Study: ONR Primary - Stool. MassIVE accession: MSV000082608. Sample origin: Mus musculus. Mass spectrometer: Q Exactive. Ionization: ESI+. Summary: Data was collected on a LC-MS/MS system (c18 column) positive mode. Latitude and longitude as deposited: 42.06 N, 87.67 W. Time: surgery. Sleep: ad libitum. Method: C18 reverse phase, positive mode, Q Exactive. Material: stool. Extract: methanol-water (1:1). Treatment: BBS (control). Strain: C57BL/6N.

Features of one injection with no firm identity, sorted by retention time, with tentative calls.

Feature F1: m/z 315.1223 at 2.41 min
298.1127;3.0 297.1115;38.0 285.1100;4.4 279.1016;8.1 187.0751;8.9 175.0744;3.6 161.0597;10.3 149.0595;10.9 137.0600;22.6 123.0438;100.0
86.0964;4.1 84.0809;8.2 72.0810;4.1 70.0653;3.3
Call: Ion C18H19O5+, likely [M+H]+ of C18H18O5; structure open. (p = 0.76).
Assigned peaks: 123.0438 C7H7O2+ (C11H12O3 lost); 137.0600 C8H9O2+ (C10H10O3 lost); 149.0595 C9H9O2+ (C9H10O3 lost); 161.0597 C10H9O2+ (C8H10O3 lost); 187.0751 C12H11O2+ (C6H8O3 lost); 279.1016 C18H15O3+ (2 H2O lost); 297.1115 C18H17O4+ (H2O lost)

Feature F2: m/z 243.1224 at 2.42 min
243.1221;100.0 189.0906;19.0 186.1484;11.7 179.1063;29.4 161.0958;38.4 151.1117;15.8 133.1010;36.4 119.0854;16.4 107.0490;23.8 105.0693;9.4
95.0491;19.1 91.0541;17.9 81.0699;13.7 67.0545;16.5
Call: Precursor loses 3 H2O to 189.0906, CH2O2 + H2O to 179.1063, C6H10O5 to 81.0699. Small ions: 151.1117 C10H15O+, 133.1010 C10H13+, 119.0854 C9H11+, 107.0490 C7H7O+, 105.0693 C8H9+, 95.0491 C6H7O+, 91.0541 C7H7+, 81.0699 C6H9+, 67.0545 C5H7+. Commonly read as 91.0541 (benzyl or tropylium), though other structures fit. No formula scored well. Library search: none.

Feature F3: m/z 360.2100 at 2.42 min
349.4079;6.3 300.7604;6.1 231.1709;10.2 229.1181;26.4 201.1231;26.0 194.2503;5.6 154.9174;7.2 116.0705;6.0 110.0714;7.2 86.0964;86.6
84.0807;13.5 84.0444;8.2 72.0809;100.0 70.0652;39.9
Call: Small ions: 116.0705 C5H10NO2+, 86.0964 C5H12N+, 84.0807 C5H10N+, 84.0444 C4H6NO+, 72.0809 C4H10N+, 70.0652 C4H8N+. Commonly read as 86.0964 (leucine or isoleucine immonium), 70.0652 (proline immonium), though other structures fit. Ranked ion formulas (unconfirmed): C20H30N3OS+ (score 0.19, explains 53%). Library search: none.

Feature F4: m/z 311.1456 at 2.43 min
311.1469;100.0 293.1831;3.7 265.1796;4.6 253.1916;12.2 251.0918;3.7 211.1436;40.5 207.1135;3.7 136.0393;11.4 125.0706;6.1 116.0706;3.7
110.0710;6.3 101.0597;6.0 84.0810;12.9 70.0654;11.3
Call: Small ions: 116.0706 C5H10NO2+, 110.0710 C5H8N3+, 101.0597 C5H9O2+, 84.0810 C5H10N+, 70.0654 C4H8N+. Commonly read as 110.0710 (histidine immonium), 84.0810 (lysine or pipecolate immonium), 70.0654 (proline immonium), though other structures fit. No formula scored well. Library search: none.

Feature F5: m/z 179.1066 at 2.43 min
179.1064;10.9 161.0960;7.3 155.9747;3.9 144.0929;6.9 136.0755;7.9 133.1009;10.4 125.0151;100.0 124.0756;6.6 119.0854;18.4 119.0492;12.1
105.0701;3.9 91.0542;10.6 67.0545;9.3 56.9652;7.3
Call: Ion C11H15O2+, likely [M+H]+ of C11H14O2; structure open.

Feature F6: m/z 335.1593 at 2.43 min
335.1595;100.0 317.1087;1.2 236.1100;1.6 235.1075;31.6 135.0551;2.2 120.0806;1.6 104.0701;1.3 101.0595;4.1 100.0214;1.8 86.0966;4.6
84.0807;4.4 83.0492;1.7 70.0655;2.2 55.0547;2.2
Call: Ion formula probably C17H23N2O5+. A better scan would help confirm this. (p = 0.83).
Assigned peaks: 55.0547 C4H7+; 70.0655 C4H8N+; 83.0492 C5H7O+; 84.0807 C5H10N+; 86.0966 C5H12N+; 101.0595 C5H9O2+; 104.0701 C4H10NO2+; 120.0806 C8H10N+; 135.0551 C7H7N2O+; 235.1075 C12H15N2O3+ (C5H8O2 lost); 335.1595 C17H23N2O5+ (precursor)

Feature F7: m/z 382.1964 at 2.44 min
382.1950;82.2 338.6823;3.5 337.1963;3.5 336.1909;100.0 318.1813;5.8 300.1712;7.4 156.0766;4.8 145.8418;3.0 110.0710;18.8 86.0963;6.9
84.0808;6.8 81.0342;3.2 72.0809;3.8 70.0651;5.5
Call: Ion C18H28N3O6+, likely [M+H]+ of C18H27N3O6; structure open. A better scan would help confirm this. (p = 0.89).
Assigned peaks: 70.0651 C4H8N+; 84.0808 C5H10N+; 86.0963 C5H12N+; 110.0710 C5H8N3+; 156.0766 C6H10N3O2+; 300.1712 C17H22N3O2+ (CH6O4 lost); 318.1813 C17H24N3O3+ (CH2O2 + H2O lost); 336.1909 C17H26N3O4+ (CH2O2 lost); 382.1950 C18H28N3O6+ (precursor)

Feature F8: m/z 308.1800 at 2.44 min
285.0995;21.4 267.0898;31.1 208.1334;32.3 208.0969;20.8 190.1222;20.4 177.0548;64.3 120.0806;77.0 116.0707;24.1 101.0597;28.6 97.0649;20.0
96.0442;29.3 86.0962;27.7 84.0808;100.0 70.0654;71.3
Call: Small ions: 120.0806 C8H10N+, 116.0707 C5H10NO2+, 101.0597 C5H9O2+, 97.0649 C6H9O+, 96.0442 C5H6NO+, 86.0962 C5H12N+, 84.0808 C5H10N+, 70.0654 C4H8N+. Commonly read as 120.0806 (phenylalanine immonium), 86.0962 (leucine or isoleucine immonium), 84.0808 (lysine or pipecolate immonium), though other structures fit. No formula scored well. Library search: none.
